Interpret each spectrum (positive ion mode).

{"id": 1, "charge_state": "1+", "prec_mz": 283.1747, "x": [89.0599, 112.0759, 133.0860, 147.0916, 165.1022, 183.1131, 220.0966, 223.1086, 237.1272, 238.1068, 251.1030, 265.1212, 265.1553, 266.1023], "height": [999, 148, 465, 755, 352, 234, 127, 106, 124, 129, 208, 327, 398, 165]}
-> Small ions: 165.1022 C9H13N2O+, 147.0916 C9H11N2+, 133.0860 C6H13O3+, 112.0759 C6H10NO+, 89.0599 C4H9O2+. Commonly read as 133.0860 (polyethylene glycol unit), 89.0599 (polyethylene glycol unit), though other structures fit. RT 2.9 min.

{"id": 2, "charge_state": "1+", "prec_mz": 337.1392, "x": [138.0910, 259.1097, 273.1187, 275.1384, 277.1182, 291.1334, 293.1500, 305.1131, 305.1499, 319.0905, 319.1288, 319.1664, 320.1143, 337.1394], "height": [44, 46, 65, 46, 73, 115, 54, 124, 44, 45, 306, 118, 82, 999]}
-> No confident match or formula. RT 2.9 min.

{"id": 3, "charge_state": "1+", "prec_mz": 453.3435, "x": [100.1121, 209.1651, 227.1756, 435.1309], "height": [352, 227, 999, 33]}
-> Possibly a dimer of the ion at 227.1756. Small ions: 100.1121 C6H14N+. RT 3.0 min.

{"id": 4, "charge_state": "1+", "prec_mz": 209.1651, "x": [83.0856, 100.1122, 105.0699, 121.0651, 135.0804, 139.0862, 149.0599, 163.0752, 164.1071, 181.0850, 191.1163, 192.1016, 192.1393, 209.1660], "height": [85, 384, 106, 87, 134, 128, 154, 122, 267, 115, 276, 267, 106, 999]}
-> Small ions: 164.1071 C10H14NO+, 135.0804 C9H11O+, 121.0651 C8H9O+, 105.0699 C8H9+, 100.1122 C6H14N+, 83.0856 C6H11+. RT 3.0 min.

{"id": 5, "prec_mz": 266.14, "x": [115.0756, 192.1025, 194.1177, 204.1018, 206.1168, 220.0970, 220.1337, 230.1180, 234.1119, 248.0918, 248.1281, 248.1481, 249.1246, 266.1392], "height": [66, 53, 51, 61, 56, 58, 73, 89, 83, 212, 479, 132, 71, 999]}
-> Likely calcium adduct ion: CaC11H25NO2Na+. Confidence 0.53. RT 3.0 min.

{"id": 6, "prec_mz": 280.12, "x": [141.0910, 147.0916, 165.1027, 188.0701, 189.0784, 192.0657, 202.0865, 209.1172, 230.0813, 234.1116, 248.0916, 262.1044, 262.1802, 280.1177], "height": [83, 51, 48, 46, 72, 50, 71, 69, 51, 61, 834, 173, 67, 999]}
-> Small ions: 165.1027 C9H13N2O+, 147.0916 C9H11N2+, 141.0910 C8H13O2+. RT 3.0 min.

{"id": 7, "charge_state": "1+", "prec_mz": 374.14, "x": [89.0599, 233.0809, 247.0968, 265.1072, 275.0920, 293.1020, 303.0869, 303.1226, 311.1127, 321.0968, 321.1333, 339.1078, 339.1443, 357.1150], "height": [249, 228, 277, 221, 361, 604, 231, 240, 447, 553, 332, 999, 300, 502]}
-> Likely calcium adduct ion: CaC16H29NO4Cl+. Confidence 0.71. RT 3.0 min.

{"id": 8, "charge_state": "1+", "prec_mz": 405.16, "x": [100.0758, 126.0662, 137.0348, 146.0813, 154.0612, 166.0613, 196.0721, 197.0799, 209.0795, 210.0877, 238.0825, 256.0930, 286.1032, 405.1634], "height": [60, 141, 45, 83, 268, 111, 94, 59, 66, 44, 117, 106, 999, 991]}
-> Small ions: 154.0612 C6H8N3O2+, 146.0813 C6H12NO3+, 126.0662 C5H8N3O+, 100.0758 C5H10NO+. RT 3.0 min.

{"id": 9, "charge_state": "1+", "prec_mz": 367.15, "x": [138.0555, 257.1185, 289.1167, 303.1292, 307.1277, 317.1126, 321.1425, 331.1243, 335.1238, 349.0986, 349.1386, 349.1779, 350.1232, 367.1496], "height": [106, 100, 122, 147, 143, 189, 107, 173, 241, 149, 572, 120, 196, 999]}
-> Small ions: 138.0555 C7H8NO2+. RT 3.0 min.

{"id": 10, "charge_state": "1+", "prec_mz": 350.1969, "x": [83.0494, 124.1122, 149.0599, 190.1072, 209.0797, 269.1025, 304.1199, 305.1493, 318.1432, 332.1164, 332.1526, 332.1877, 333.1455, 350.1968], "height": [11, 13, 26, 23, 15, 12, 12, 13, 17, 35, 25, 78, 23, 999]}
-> Small ions: 124.1122 C8H14N+, 83.0494 C5H7O+. RT 3.0 min.

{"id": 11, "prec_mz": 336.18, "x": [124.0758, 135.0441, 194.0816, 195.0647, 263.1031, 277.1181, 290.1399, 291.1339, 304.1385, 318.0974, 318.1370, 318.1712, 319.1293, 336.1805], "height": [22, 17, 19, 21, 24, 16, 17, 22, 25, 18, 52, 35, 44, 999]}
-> Small ions: 124.0758 C7H10NO+. RT 3.1 min.

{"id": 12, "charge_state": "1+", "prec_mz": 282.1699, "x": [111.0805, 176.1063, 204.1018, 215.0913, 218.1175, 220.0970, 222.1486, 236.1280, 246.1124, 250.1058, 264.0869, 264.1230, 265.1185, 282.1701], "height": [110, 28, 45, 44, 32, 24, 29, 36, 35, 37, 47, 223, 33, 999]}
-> Small ions: 111.0805 C7H11O+. RT 3.1 min.

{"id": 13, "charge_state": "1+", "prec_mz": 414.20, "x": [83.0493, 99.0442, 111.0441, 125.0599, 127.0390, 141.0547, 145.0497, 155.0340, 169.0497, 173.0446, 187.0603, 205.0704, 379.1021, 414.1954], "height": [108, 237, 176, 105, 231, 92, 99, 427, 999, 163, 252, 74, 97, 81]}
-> Small ions: 173.0446 C7H9O5+, 169.0497 C8H9O4+, 155.0340 C7H7O4+, 145.0497 C6H9O4+, 141.0547 C7H9O3+, 127.0390 C6H7O3+, 125.0599 C7H9O2+, 111.0441 C6H7O2+, 99.0442 C5H7O2+, 83.0493 C5H7O+. RT 3.1 min.

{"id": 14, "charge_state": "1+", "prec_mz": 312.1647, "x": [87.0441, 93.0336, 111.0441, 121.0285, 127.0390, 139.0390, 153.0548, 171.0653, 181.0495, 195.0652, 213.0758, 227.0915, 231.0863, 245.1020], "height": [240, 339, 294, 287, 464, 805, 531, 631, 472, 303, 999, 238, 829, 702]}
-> Small ions: 153.0548 C8H9O3+, 139.0390 C7H7O3+, 127.0390 C6H7O3+, 111.0441 C6H7O2+, 93.0336 C6H5O+, 87.0441 C4H7O2+. RT 3.1 min.

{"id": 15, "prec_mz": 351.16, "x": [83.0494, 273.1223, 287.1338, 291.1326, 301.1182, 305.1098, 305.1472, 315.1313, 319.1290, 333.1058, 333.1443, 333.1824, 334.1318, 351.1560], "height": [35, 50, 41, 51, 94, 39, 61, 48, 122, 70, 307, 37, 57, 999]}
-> Likely calcium adduct ion: CaC16H27N2O4+. Confidence 0.59. RT 3.1 min.

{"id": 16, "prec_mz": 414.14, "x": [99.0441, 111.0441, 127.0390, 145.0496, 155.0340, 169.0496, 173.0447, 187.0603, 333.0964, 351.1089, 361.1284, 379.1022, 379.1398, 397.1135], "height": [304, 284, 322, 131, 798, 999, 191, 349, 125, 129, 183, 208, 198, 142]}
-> Small ions: 169.0496 C8H9O4+, 155.0340 C7H7O4+, 145.0496 C6H9O4+, 127.0390 C6H7O3+, 111.0441 C6H7O2+, 99.0441 C5H7O2+. RT 3.1 min.

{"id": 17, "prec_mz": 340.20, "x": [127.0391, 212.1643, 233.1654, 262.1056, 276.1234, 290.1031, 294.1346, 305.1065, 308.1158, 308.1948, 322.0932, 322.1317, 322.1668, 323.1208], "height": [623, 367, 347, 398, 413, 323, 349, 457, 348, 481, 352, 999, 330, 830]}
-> Small ions: 127.0391 C6H7O3+. RT 3.1 min.

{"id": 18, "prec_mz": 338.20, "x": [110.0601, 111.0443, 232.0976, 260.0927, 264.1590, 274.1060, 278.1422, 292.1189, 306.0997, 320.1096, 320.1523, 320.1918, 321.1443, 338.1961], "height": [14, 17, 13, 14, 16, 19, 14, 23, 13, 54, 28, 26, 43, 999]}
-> Small ions: 111.0443 C6H7O2+, 110.0601 C6H8NO+. RT 3.1 min.

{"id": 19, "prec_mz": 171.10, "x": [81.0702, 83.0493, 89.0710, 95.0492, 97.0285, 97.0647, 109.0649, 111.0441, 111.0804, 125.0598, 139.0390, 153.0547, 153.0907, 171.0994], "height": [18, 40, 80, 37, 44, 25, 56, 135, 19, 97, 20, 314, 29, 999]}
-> Small ions: 125.0598 C7H9O2+, 111.0804 C7H11O+, 111.0441 C6H7O2+, 109.0649 C7H9O+, 97.0647 C6H9O+, 97.0285 C5H5O2+, 95.0492 C6H7O+, 83.0493 C5H7O+, 81.0702 C6H9+. RT 3.1 min.

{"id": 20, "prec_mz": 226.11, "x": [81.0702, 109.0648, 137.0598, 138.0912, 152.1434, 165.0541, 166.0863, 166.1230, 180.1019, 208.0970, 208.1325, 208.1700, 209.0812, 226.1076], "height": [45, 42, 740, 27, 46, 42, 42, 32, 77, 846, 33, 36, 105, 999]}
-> Small ions: 81.0702 C6H9+. RT 3.1 min.

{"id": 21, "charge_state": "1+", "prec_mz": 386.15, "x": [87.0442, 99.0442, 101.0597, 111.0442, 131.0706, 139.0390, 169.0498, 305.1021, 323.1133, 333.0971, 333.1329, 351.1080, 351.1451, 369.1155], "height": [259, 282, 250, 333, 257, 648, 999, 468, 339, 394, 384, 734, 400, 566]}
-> Likely calcium adduct ion: CaC17H27N2O4Na+. Confidence 0.58. RT 3.2 min.

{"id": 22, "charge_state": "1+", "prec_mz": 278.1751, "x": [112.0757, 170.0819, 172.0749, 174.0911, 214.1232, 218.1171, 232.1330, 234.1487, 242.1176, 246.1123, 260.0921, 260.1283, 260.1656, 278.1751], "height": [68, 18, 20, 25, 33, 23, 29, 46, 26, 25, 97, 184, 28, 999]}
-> Small ions: 170.0819 C8H12NO3+, 112.0757 C6H10NO+. RT 3.2 min.

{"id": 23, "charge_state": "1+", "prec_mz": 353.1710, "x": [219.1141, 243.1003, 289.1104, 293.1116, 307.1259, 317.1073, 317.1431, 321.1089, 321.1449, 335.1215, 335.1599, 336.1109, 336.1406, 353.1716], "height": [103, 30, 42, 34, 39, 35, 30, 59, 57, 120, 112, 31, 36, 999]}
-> No confident match or formula. RT 3.2 min.

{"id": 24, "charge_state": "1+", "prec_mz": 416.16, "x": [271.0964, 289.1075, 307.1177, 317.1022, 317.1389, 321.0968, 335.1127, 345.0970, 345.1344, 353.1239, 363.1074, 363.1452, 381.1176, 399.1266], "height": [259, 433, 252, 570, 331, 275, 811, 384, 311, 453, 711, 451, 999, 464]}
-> Unassigned. RT 3.2 min.

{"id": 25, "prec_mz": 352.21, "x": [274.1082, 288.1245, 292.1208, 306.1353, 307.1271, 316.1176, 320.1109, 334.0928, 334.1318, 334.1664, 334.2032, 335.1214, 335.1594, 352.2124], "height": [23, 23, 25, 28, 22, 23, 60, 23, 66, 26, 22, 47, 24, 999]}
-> Unknown. RT 3.2 min.

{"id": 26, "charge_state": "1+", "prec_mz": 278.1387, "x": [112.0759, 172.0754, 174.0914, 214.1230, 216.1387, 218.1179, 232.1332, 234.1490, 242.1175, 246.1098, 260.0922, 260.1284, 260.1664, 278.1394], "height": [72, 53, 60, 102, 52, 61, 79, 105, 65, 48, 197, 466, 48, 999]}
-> Small ions: 112.0759 C6H10NO+. RT 3.2 min.

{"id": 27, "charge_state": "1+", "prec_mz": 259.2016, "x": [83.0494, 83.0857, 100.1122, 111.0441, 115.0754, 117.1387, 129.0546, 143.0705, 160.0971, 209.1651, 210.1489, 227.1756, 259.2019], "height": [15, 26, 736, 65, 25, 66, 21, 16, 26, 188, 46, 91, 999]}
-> Small ions: 117.1387 C6H17N2+, 100.1122 C6H14N+. RT 3.2 min.

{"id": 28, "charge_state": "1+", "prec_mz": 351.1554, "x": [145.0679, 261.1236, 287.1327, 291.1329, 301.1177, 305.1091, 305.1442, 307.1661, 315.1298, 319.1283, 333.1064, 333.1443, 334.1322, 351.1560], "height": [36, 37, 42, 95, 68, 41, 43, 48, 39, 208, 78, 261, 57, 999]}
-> Not annotated. RT 3.2 min.

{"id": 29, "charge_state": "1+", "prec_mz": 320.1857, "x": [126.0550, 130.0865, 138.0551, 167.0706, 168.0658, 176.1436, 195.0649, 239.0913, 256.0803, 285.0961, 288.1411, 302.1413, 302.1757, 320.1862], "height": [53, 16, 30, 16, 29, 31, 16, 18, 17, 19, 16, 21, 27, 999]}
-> Small ions: 168.0658 C8H10NO3+, 167.0706 C9H11O3+, 138.0551 C7H8NO2+, 130.0865 C6H12NO2+, 126.0550 C6H8NO2+. RT 3.2 min.

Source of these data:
Source given for the study: environmental samples
MS platform: Q Exactive
Preparation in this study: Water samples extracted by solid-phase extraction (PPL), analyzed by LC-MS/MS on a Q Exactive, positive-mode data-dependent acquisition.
Extract: solid-phase extraction (PPL)
Setting: coral reef, Moorea
Material: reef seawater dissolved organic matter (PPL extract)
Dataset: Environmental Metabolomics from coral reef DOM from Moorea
